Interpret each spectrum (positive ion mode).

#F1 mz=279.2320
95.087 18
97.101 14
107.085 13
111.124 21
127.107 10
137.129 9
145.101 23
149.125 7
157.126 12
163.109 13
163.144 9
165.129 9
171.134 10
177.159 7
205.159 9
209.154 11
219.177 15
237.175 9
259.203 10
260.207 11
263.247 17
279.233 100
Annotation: Best ion formula, uncertain: C18H31O2+. Retention time: 360 s.

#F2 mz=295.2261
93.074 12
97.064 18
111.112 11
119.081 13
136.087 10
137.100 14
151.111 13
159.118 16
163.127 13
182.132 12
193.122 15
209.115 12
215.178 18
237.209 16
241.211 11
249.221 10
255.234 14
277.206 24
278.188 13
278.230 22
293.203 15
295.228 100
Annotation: Best ion formula, uncertain: C18H31O3+. Retention time: 361 s.

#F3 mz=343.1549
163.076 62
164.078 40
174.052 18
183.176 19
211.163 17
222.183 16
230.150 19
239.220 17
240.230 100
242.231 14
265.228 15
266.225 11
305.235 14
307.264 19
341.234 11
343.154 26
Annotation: Composition C20H23O5+; not identified further. A better scan would help confirm this. Much of the strong signal is not assigned to this ion. Retention time: 361 s.

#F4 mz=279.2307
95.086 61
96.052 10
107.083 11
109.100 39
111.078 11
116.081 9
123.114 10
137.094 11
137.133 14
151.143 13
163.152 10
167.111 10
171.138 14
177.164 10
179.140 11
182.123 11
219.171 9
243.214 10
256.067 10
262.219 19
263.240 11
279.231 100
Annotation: Composition C18H31O2+; not identified further. Retention time: 362 s.

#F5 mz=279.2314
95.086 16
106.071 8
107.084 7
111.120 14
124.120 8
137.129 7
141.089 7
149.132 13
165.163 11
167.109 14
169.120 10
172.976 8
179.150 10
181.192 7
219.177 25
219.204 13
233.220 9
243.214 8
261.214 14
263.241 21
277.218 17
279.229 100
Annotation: Best ion formula, uncertain: C18H31O2+. Retention time: 363 s.

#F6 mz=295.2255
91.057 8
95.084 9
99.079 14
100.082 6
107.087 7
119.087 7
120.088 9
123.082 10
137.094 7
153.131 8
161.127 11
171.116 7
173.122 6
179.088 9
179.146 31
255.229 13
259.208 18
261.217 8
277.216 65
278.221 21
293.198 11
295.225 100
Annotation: C18H31O3+; most likely C18H30O3 as [M+H]+. No structure assigned. Retention time: 364 s.

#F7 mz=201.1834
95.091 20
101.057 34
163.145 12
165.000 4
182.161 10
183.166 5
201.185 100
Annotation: Best ion formula, uncertain: C12H25O2+. A better scan would help confirm this. Retention time: 364 s.

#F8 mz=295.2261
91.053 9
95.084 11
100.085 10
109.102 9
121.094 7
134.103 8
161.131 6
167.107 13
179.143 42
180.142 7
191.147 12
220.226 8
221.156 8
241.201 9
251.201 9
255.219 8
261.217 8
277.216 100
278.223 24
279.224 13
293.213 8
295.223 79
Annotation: Precursor loses H2O to 277.216. Ranked ion formulas (unconfirmed): C18H31O3+ (55% of fragment height). Top candidate: [M+H]+ of C18H30O3. Assuming C18H31O3+: peaks explained: 277.216 C18H29O2+, 251.201 C16H27O2+, 179.143 C12H19O+, 167.107 C10H15O2+, 161.131 C12H17+, 109.102 C8H13+, 95.084 C7H11+, 91.053 C7H7+. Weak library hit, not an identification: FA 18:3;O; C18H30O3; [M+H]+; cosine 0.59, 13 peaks. Retention time: 365 s.

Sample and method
Species: Homo sapiens
Acquired on: maXis
Study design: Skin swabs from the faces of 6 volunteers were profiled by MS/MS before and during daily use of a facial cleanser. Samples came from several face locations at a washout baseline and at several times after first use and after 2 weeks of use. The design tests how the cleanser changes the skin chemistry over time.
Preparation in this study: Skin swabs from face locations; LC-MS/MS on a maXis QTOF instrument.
Sample: treatment: Colgate facial cleanser; time: day 14, 24 hours after use; material: facial skin swab
Dataset: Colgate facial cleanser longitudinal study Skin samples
Keywords: Facial cleanser, skin, temporal
